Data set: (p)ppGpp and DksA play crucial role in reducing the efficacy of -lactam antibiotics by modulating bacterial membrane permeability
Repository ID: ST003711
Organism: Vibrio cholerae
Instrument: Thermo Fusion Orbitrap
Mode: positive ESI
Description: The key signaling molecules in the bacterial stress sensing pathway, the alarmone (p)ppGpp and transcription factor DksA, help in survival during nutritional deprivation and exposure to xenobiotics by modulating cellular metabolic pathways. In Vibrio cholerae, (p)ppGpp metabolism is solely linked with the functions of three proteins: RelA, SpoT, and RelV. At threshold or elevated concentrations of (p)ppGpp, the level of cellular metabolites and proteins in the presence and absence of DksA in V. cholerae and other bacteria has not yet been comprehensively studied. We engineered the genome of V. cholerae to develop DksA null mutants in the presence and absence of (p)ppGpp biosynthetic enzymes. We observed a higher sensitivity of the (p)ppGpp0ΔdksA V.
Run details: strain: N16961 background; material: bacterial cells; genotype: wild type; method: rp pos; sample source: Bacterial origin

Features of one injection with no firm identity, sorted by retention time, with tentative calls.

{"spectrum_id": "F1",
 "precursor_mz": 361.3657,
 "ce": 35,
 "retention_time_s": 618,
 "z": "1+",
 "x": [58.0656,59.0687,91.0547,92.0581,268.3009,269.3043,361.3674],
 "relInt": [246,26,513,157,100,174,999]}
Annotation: Cetalkonium, CCCCCCCCCCCCCCCC[N+](C)(C)Cc1ccccc1 or a close isomer (C25H46N, [M]+). What was isolated is the M+1 isotope of that ion.

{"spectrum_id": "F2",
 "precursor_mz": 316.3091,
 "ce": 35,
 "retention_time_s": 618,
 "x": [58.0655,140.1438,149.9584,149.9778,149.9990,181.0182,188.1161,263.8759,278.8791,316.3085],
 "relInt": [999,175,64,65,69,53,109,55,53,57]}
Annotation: Low-mass fragments fit 58.0655 C3H8N+. No formula scored well. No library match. The spectrum may be mixed.

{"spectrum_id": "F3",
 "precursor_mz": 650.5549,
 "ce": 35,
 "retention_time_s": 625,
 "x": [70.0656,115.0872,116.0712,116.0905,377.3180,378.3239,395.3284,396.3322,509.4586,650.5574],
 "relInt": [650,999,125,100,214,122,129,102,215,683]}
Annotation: Tentatively CCCCCCC=CCCCCCCCC(=O)OC(C=CCCCCCCCC)CCCCCCC(=O)NC(CCCN)C(=O)O or a related isomer (C39H72N2O5, [M+H]+). What was isolated is the M+1 isotope of that ion.

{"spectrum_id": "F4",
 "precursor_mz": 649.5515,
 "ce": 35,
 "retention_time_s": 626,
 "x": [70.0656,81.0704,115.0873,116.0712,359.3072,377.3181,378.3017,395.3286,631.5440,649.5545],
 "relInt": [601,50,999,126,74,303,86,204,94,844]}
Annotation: Tentatively CCCCCCC=CCCCCCCCC(=O)OC(C=CCCCCCCCC)CCCCCCC(=O)NC(CCCN)C(=O)O or a related isomer (C39H72N2O5, [M+H]+).
Assigned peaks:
70.0656 = C4H8N+
81.0704 = C6H9+
115.0873 = C5H11N2O+
116.0712 = C5H10NO2+
359.3072 = C23H39N2O+
377.3181 = C23H41N2O2+
378.3017 = C23H40NO3+
395.3286 = C23H43N2O3+
631.5440 = C39H71N2O4+ (H2O lost)
649.5545 = C39H73N2O5+ (precursor)
Candidates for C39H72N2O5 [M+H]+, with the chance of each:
CCCCCCC=CCCCCCCCC(=O)OC(C=CCCCCCCCC)CCCCCCC(=O)NC(CCCN)C(=O)O: 28%
something else: 72%

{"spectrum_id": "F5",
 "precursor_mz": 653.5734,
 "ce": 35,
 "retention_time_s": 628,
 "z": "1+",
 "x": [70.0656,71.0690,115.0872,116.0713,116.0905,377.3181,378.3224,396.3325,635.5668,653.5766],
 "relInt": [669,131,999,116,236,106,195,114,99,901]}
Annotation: Low-mass fragments fit 116.0713 C5H10NO2+, 115.0872 C5H11N2O+, 70.0656 C4H8N+. Possible markers: 70.0656 (proline immonium). No formula scored well. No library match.

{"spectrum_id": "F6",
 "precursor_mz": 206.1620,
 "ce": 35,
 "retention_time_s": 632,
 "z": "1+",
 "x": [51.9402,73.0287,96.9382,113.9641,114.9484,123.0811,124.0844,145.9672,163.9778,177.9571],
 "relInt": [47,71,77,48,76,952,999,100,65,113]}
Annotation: Composition C14H21O+; not identified further. What was isolated is the M+1 isotope of that ion.

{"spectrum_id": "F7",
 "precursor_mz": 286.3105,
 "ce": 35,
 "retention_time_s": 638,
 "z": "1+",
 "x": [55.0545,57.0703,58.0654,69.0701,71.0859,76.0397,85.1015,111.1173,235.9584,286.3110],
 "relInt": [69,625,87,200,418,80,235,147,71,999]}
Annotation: Composition C18H40NO+; not identified further. This scan alone may not settle the call.
Assigned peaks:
55.0545 = C4H7+
57.0703 = C4H9+
58.0654 = C3H8N+
69.0701 = C5H9+
71.0859 = C5H11+
85.1015 = C6H13+
111.1173 = C8H15+
286.3110 = C18H40NO+ (precursor)

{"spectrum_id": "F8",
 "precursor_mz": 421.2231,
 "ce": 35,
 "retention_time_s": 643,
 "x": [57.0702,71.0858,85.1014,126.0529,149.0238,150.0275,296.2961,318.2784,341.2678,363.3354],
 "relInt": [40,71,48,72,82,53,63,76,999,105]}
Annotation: Tentatively 2-[2-(2-dodecoxyethoxy)ethoxy]ethyl hydrogen sulfate, CCCCCCCCCCCCOCCOCCOCCOS(=O)(=O)O or a related isomer (C18H38O7S, [M+Na]+).
Assigned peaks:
57.0702 = C4H9+
71.0858 = C5H11+
85.1014 = C6H13+
341.2678 = C18H38NaO4+ (SO3 lost)
Candidates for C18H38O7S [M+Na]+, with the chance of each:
2-[2-(2-dodecoxyethoxy)ethoxy]ethyl hydrogen sulfate, CCCCCCCCCCCCOCCOCCOCCOS(=O)(=O)O: 50%
something else: 50%

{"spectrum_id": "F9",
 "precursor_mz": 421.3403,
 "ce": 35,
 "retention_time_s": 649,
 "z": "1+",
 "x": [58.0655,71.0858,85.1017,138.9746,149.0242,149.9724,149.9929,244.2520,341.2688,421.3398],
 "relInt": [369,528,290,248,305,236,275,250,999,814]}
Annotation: Composition C23H46N2NaO3+; not identified further. Another ion of the same compound would help confirm this.

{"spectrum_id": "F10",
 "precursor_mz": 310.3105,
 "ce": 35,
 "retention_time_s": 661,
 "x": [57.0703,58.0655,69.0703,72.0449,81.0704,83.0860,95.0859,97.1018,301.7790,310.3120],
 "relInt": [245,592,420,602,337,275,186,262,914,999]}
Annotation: Composition C20H40NO+; not identified further.
Assigned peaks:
57.0703 = C4H9+
58.0655 = C3H8N+
69.0703 = C5H9+
72.0449 = C3H6NO+
81.0704 = C6H9+
83.0860 = C6H11+
95.0859 = C7H11+
97.1018 = C7H13+
310.3120 = C20H40NO+ (precursor)

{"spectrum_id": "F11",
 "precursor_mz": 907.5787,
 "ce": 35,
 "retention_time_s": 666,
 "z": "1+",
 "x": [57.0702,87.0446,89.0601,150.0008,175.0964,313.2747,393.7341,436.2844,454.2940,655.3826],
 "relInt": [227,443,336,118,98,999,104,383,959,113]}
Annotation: Best ion formula, uncertain: C42H89N2O14P2+. Another ion of the same compound would help confirm this.
Assigned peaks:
57.0702 = C4H9+
87.0446 = C4H7O2+
89.0601 = C4H9O2+
175.0964 = C8H15O4+
313.2747 = C19H37O3+
436.2844 = C21H43NO6P+
454.2940 = C21H45NO7P+

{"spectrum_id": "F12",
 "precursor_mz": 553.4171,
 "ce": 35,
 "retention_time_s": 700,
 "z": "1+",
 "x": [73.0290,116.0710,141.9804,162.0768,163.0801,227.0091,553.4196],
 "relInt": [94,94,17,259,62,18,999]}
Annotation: Low-mass fragments fit 162.0768 C6H12NO4+, 116.0710 C5H10NO2+, 73.0290 C3H5O2+. No formula scored well. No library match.

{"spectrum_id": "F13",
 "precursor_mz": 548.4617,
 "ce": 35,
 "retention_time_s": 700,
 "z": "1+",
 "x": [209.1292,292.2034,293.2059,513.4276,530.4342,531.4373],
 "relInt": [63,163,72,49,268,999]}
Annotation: Losses from the precursor: NH3 to 531.4373. Ranked ion formulas (unconfirmed): C33H62N3OS+ (score 0.23, explains 67%). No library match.

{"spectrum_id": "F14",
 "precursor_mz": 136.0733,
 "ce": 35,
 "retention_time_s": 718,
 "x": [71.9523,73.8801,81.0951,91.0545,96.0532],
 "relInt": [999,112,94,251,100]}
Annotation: Composition C6H11NNaO+; not identified further. Another ion of the same compound would help confirm this. Some main peaks are unassigned, so the spectrum may be mixed.

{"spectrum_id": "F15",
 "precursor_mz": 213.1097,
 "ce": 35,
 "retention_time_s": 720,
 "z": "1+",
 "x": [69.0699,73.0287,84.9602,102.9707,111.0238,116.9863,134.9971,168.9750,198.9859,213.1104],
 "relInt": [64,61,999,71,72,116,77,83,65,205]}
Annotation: Low-mass fragments fit 73.0287 C3H5O2+, 69.0699 C5H9+. No formula scored well. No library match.
